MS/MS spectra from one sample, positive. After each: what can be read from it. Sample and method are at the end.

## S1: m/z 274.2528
+++ (above 33% of base peak): 81.071 [C6H9+],133.065
++ (8-33%): 93.071 [C7H9+],95.086 [C7H11+],105.070 [C8H9+],121.101 [C9H13+],122.105,134.068,168.110,274.252 [C19H32N+ (precursor)]
Call: Tentative composition C19H32N+. Eluted at 9.5 min.

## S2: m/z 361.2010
+++ (above 33% of base peak): 361.201 [C21H29O5+ (precursor)]
++ (8-33%): 95.086 [C7H11+],105.070 [C8H9+],123.081 [C8H11O+],133.101 [C10H13+],137.096 [C9H13O+],151.076 [C9H11O2+],157.102 [C12H13+],283.169 [C19H23O2+ (loss of C2H6O3)],343.190
Call: The ion is C21H29O5+. Eluted at 9.4 min.

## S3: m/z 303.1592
+++ (above 33% of base peak): 243.137,257.154 [C17H21O2+ (loss of CH2O2)],257.190,285.149 [C18H21O3+ (loss of H2O)],285.185,303.159 [C18H23O4+ (precursor)]
++ (8-33%): 81.071 [C6H9+],107.086 [C8H11+],157.101 [C12H13+],159.117 [C12H15+]
Call: The ion is C18H23O4+. Eluted at 9.4 min.

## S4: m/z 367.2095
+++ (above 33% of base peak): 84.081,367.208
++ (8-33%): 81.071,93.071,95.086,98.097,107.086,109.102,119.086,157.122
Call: By mass alone: 157.122 C9H17O2+, 119.086 C9H11+, 109.102 C8H13+, 107.086 C8H11+, 98.097 C6H12N+, 95.086 C7H11+, 93.071 C7H9+, 84.081 C5H10N+, 81.071 C6H9+. Often a marker: 84.081 (lysine or pipecolate immonium); isomers are possible. Eluted at 9.6 min.

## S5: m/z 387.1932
+++ (above 33% of base peak): 175.016 [C8H8KO2+],331.131 [C17H24KO4+ (loss of C4H8)]
++ (8-33%): 83.050 [C5H7O+],275.068 [C13H16KO4+],369.206
+ (below 8%): 81.071 [C6H9+],107.086 [C8H11+],145.101,187.112 [C13H15O+],231.079 [C12H16KO2+]
Call: C21H32KO4+; most likely C21H32O4 as [M+K]+. No structure assigned. This scan alone may not settle the call. Eluted at 9.6 min.

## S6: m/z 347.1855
+++ (above 33% of base peak): 107.086 [C8H11+],119.086 [C9H11+],133.101 [C10H13+],269.154 [C18H21O2+ (loss of C2H6O3)],283.170 [C19H23O2+ (loss of CH2O2 + H2O)],287.164 [C18H23O3+ (loss of C2H4O2)],301.180 [C19H25O3+ (loss of CH2O2)],311.164 [C20H23O3+ (loss of 2 H2O)],329.175,347.185 [C20H27O5+ (precursor)]
Call: The ion is C20H27O5+. Eluted at 9.2 min.

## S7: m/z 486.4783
+++ (above 33% of base peak): 81.071 [C6H9+],276.269 [C19H34N+],486.478 [C32H60N3+ (precursor)]
++ (8-33%): 84.081 [C5H10N+],95.086 [C7H11+],112.112 [C7H14N+],129.139 [C7H17N2+],137.133 [C10H17+],211.217 [C13H27N2+],265.264 [C17H33N2+]
Call: C32H60N3+; most likely C32H59N3 as [M+H]+. No structure assigned. Eluted at 9.4 min.
Candidates for C32H59N3 [M+H]+, with the chance of each: CC(C)=CCCC(C)=CCCC(C)=CCNCCCCNCCCNCC=C(C)CCC=C(C)C (in silico): 0.07; CC(C)=CCCC(C)=CCCC(C)=CCNCCCCN(CC=C(C)CCC=C(C)C)CCCN (in silico): 0.03; something else: 0.90

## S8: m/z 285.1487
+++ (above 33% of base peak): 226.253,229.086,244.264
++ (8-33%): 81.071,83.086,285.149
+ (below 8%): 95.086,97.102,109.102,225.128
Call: The ion is C18H21O3+. Some main peaks are unassigned, so the spectrum may be mixed. Eluted at 9.6 min.

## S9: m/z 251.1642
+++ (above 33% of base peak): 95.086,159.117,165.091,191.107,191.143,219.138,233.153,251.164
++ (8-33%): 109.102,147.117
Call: Precursor loses H2O to 233.153, CH4O to 219.138, C2H4O2 to 191.143. By mass alone: 109.102 C8H13+, 95.086 C7H11+. Eluted at 9.4 min.

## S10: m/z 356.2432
+++ (above 33% of base peak): 81.071 [C6H9+],85.029 [C4H5O2+],90.056 [C3H8NO2+],93.071 [C7H9+],95.086 [C7H11+],119.086 [C9H11+],233.154,282.224,328.227,339.141
Call: The ion is C19H34NO5+. Class: Carboxylic acids and derivatives. This scan alone may not settle the call. Eluted at 9.4 min.

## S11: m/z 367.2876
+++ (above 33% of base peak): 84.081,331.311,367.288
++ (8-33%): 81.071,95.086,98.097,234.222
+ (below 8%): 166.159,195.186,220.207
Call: Precursor loses HCl to 331.311. By mass alone: 166.159 C11H20N+, 98.097 C6H12N+, 95.086 C7H11+, 84.081 C5H10N+, 81.071 C6H9+. Often a marker: 84.081 (lysine or pipecolate immonium); isomers are possible. Eluted at 9.7 min.

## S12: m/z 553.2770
+++ (above 33% of base peak): 98.985 [H4O4P+],155.011 [C3H8O5P+],311.259 [C19H35O3+]
++ (8-33%): 81.070 [C6H9+],95.086 [C7H11+],107.086 [C8H11+],121.101 [C9H13+],135.117 [C10H15+],237.221 [C16H29O+],325.235
Call: A weak lead: LPI 16:1, C25H47O12P, [M+H-H2O]+. Eluted at 9.7 min.

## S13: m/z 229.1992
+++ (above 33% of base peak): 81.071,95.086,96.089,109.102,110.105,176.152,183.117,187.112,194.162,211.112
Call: The ion is C13H26NO2+. What was isolated is the M+1 isotope of that ion. Eluted at 9.4 min.

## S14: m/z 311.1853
+++ (above 33% of base peak): 209.117 [C12H17O3+],237.112 [C13H17O4+ (loss of C4H10O)]
++ (8-33%): 153.055 [C8H9O3+],255.123
+ (below 8%): 111.044 [C6H7O2+],181.050 [C9H9O4+],191.107 [C12H15O2+],293.175 [C17H25O4+ (loss of H2O)],311.187 [C17H27O5+ (precursor)]
Call: C17H27O5+; most likely C17H26O5 as [M+H]+. No structure assigned. Eluted at 9.2 min.

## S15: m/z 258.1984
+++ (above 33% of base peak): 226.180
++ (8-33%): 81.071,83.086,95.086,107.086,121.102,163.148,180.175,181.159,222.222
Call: Precursor loses HCl to 222.222. By mass alone: 163.148 C12H19+, 121.102 C9H13+, 107.086 C8H11+, 95.086 C7H11+, 83.086 C6H11+, 81.071 C6H9+. Eluted at 9.2 min.

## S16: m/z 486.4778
+++ (above 33% of base peak): 81.071 [C6H9+],276.269 [C19H34N+],486.478 [C32H60N3+ (precursor)]
++ (8-33%): 95.086 [C7H11+],112.112 [C7H14N+],121.101 [C9H13+],129.139 [C7H17N2+],137.133 [C10H17+],211.217 [C13H27N2+],265.264
Call: C32H60N3+; most likely C32H59N3 as [M+H]+. No structure assigned. Eluted at 9.8 min.
Candidates for C32H59N3 [M+H]+, with the chance of each: CC(C)=CCCC(C)=CCCC(C)=CCNCCCCNCCCNCC=C(C)CCC=C(C)C (in silico): 0.07; CC(C)=CCCC(C)=CCCC(C)=CCNCCCCN(CC=C(C)CCC=C(C)C)CCCN (in silico): 0.03; something else: 0.90

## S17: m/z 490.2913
+++ (above 33% of base peak): 104.107 [C5H14NO+],431.216
++ (8-33%): 81.071 [C6H9+],95.086 [C7H11+],105.070 [C8H9+],107.086 [C8H11+],109.102 [C8H13+],121.102 [C9H13+],133.101 [C10H13+],145.101
Call: Probably LPC 14:0, C22H46NO7P, as [M+Na]+. Eluted at 9.7 min.

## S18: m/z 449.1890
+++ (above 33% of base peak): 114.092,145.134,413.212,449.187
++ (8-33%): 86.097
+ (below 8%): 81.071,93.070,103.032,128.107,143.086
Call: By mass alone: 145.134 C7H17N2O+, 114.092 C6H12NO+, 86.097 C5H12N+, 81.071 C6H9+. Often a marker: 86.097 (leucine or isoleucine immonium); isomers are possible. Eluted at 9.2 min.

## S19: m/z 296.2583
+++ (above 33% of base peak): 278.248 [C18H32NO+ (loss of H2O)]
++ (8-33%): 79.055 [C6H7+],81.071 [C6H9+],82.066 [C5H8N+],86.061 [C4H8NO+],93.070 [C7H9+],95.086 [C7H11+],107.086 [C8H11+],109.102 [C8H13+],121.101 [C9H13+]
Call: A weak lead: SPB 18:3;O2, C18H33NO2, [M+H]+. Eluted at 9.4 min.

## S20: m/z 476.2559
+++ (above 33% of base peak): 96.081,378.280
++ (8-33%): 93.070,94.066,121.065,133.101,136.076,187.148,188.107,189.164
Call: Precursor loses H3PO4 to 378.280. By mass alone: 136.076 C8H10NO+, 133.101 C10H13+, 121.065 C8H9O+, 96.081 C6H10N+, 94.066 C6H8N+, 93.070 C7H9+. Often a marker: 136.076 (tyrosine immonium); isomers are possible. Tentative formulas, best first: C26H39NO5P+ 0.34. Eluted at 9.5 min.

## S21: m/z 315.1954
+++ (above 33% of base peak): 149.096 [C10H13O+],254.248,297.149,315.196 [C20H27O3+ (precursor)]
++ (8-33%): 81.070 [C6H9+],95.086 [C7H11+],107.086 [C8H11+],121.102 [C9H13+],269.154 [C18H21O2+ (loss of C2H6O)],297.185 [C20H25O2+ (loss of H2O)]
Call: The ion is C20H27O3+. Eluted at 9.5 min.

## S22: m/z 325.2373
+++ (above 33% of base peak): 81.071 [C6H9+],93.070 [C7H9+],95.086 [C7H11+],107.086 [C8H11+],121.102 [C9H13+],135.117 [C10H15+],149.133 [C11H17+],159.117 [C12H15+],215.180 [C16H23+],233.190 [C16H25O+ (loss of C3H8O3)]
Call: Probably MG 16:3, C19H32O4, as [M+H]+. Eluted at 9.6 min.

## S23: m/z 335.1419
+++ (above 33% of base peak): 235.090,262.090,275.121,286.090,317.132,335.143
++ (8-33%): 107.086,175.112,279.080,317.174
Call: Precursor loses H2O to 317.132, C4H8 to 279.080, C2H4O2 to 275.121. By mass alone: 107.086 C8H11+. Tentative formulas, best first: C17H23N2O3S+ 0.43. Eluted at 9.2 min.

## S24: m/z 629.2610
+++ (above 33% of base peak): 629.261 [C34H37N4O8+ (precursor)]
++ (8-33%): 161.096 [C11H13O+],483.203,556.232 [C31H32N4O6+•],583.256 [C33H35N4O6+ (loss of CH2O2)],585.270
+ (below 8%): 105.070 [C8H9+],135.081 [C9H11O+],145.101,439.212 [C26H31O6+]
Call: C34H37N4O8+; most likely C34H36N4O8 as [M+H]+. No structure assigned. This scan alone may not settle the call. Eluted at 9.5 min.

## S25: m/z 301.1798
+++ (above 33% of base peak): 218.094 [C13H14O3+•],240.232,283.170 [C19H23O2+ (loss of H2O)],301.180 [C19H25O3+ (precursor)]
++ (8-33%): 119.086 [C9H11+],157.101 [C12H13+],199.112 [C14H15O+],255.138 [C17H19O2+ (loss of C2H6O)],255.174,283.134
Call: The ion is C19H25O3+. Eluted at 9.1 min.

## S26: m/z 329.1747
+++ (above 33% of base peak): 98.985,165.066,247.145,311.164 [C20H23O3+ (loss of H2O)],329.174 [C20H25O4+ (precursor)]
++ (8-33%): 81.070 [C6H9+],95.086 [C7H11+],107.086 [C8H11+],269.154 [C18H21O2+ (loss of C2H4O2)],283.170 [C19H23O2+ (loss of CH2O2)]
Call: The ion is C20H25O4+. Eluted at 9.4 min.

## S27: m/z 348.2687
+++ (above 33% of base peak): 348.269 [C25H34N+ (precursor)]
++ (8-33%): 162.128 [C11H16N+],174.128 [C12H16N+],200.143 [C14H18N+],240.175 [C17H22N+],306.222
+ (below 8%): 105.070 [C8H9+],131.086 [C10H11+],145.101,238.159 [C17H20N+]
Call: Tentative composition C25H34N+. Eluted at 9.4 min.

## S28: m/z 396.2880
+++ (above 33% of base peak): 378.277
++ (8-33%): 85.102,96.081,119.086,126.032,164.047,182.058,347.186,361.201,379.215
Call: Tentative composition C26H38NO2+. This scan alone may not settle the call. Eluted at 9.7 min.

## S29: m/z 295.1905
+++ (above 33% of base peak): 81.071 [C6H9+],85.029 [C4H5O2+],95.086 [C7H11+],107.086 [C8H11+],109.102 [C8H13+],121.101 [C9H13+],133.102 [C10H13+],175.112 [C12H15O+],203.107,221.117
Call: The ion is C17H27O4+. This scan alone may not settle the call. Eluted at 9.6 min.

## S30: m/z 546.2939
+++ (above 33% of base peak): 285.242
++ (8-33%): 81.071 [C6H9+],95.086 [C7H11+],97.102 [C7H13+],109.102 [C8H13+],119.086 [C9H11+],133.102 [C10H13+],211.207 [C14H27O+],303.254 [C17H35O4+],511.264
Call: Tentative composition C23H48NO11S+. Eluted at 9.6 min.

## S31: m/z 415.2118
+++ (above 33% of base peak): 119.086 [C9H11+]
++ (8-33%): 93.070 [C7H9+],107.086 [C8H11+],109.065 [C7H9O+],109.102 [C8H13+],135.081 [C9H11O+],159.117 [C12H15+],243.153,312.290,331.081
Call: C24H31O6+; most likely C24H30O6 as [M+H]+. No structure assigned. Eluted at 9.7 min.

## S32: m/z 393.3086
+++ (above 33% of base peak): 126.053 [C4H9NNaO2+],290.246 [C17H33NNaO+],335.304 [C19H40N2NaO+ (loss of C2H2O2)],393.309 [C21H42N2NaO3+ (precursor)]
++ (8-33%): 95.086 [C7H11+],109.065 [C7H9O+],109.102 [C8H13+],119.086 [C9H11+],133.101 [C10H13+],145.102
Call: Tentatively Myristamidopropyl betaine, CCCCCCCCCCCCCC(=O)NCCC[N+](C)(C)CC(=O)[O-] or a related isomer (C21H42N2O3, [M+Na]+). This scan alone may not settle the call. Eluted at 9.6 min.
Candidates for C21H42N2O3 [M+Na]+, with the chance of each: Myristamidopropyl betaine, CCCCCCCCCCCCCC(=O)NCCC[N+](C)(C)CC(=O)[O-]: 0.62; something else: 0.38

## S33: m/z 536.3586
+++ (above 33% of base peak): 104.107 [C5H14NO+],536.359 [C30H50NO7+ (precursor)]
++ (8-33%): 95.086 [C7H11+],107.086 [C8H11+],121.102 [C9H13+],132.102 [C6H14NO2+]
+ (below 8%): 81.071 [C6H9+],93.070 [C7H9+],178.107 [C7H16NO4+],388.182
Call: Likely LDGCC 20:5, CCC=CCC=CCC=CCC=CCC=CCCCC(=O)OCC(O)COC(OCC[N+](C)(C)C)C(=O)[O-] or a close isomer (C30H49NO7, [M+H]+). Eluted at 9.8 min.
Candidates for C30H49NO7 [M+H]+, with the chance of each: LDGCC 20:5, CCC=CCC=CCC=CCC=CCC=CCCCC(=O)OCC(O)COC(OCC[N+](C)(C)C)C(=O)[O-]: 0.23; something else: 0.77

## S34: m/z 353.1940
+++ (above 33% of base peak): 81.071 [C6H9+],93.070 [C7H9+],95.086 [C7H11+],107.086 [C8H11+],109.102 [C8H13+],119.086 [C9H11+],121.102 [C9H13+],133.101 [C10H13+],173.097 [C12H13O+],211.089
Call: C17H30NaO6+; most likely C17H30O6 as [M+Na]+. No structure assigned. Another ion of the same compound would help confirm this. Eluted at 9.7 min.

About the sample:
Source given for the study: environmental samples
Mass spectrometer: Q Exactive
Preparation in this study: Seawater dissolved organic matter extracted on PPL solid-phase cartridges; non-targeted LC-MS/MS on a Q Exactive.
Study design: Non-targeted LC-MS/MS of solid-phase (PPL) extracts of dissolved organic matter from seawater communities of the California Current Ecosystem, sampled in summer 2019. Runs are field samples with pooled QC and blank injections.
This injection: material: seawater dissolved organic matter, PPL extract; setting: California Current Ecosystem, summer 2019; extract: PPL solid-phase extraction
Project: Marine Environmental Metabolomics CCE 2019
